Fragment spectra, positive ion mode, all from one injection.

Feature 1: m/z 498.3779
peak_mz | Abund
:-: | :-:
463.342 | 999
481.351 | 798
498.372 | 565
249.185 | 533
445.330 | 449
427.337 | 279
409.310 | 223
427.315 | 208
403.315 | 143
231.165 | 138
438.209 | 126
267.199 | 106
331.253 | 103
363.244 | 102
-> Losses from the precursor: H2O + NH3 to 463.342. No formula scored well. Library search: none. Elutes at 45 s.

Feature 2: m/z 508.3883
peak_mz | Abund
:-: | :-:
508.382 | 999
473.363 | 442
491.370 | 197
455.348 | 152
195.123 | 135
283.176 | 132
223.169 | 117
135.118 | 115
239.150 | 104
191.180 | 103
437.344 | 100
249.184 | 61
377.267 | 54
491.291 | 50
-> By mass alone: 135.118 C10H15+. No formula scored well. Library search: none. Elutes at 50 s.

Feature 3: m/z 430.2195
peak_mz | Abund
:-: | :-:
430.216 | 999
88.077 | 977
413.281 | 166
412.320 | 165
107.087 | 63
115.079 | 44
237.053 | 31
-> By mass alone: 107.087 C8H11+, 88.077 C4H10NO+. No formula scored well. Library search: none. Elutes at 59 s.

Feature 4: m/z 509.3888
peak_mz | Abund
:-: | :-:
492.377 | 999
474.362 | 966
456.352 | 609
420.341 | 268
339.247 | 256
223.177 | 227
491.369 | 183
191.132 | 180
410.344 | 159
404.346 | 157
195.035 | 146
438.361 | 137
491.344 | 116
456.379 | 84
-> No formula scored well. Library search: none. Elutes at 70 s.

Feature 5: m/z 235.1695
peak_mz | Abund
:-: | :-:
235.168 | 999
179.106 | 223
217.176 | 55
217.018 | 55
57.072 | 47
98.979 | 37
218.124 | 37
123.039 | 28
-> Ion formula probably C15H23O2+. A better scan would help confirm this. Elutes at 71 s.

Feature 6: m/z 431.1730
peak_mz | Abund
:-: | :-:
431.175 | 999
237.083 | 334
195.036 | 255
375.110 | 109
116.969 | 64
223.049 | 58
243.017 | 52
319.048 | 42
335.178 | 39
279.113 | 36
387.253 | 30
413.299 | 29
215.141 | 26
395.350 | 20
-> Candidate ion formulas, none certain: C21H27N4O4S+, score 0.16. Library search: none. Elutes at 87 s.

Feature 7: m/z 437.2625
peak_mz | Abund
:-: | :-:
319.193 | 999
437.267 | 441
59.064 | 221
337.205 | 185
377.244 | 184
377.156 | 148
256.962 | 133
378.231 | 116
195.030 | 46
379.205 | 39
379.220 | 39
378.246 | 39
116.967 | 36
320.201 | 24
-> Losses from the precursor: C2H4O2 to 377.244. Candidate ion formulas, none certain: C23H37N2O6+, score 0.10. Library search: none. Elutes at 118 s.

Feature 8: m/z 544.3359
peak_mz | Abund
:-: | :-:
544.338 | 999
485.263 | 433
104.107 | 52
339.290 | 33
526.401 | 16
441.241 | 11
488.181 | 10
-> Likely formula C26H52NO7P ([M+Na]+, ion C26H52NNaO7P+). Likely class: Glycerophospholipids. A better scan would help confirm this. Elutes at 119 s.
Peaks:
  544.338: C26H52NNaO7P+ precursor
  485.263: C23H43NaO7P+
  104.107: C5H14NO+

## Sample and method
Sample origin: Homo sapiens
Sample: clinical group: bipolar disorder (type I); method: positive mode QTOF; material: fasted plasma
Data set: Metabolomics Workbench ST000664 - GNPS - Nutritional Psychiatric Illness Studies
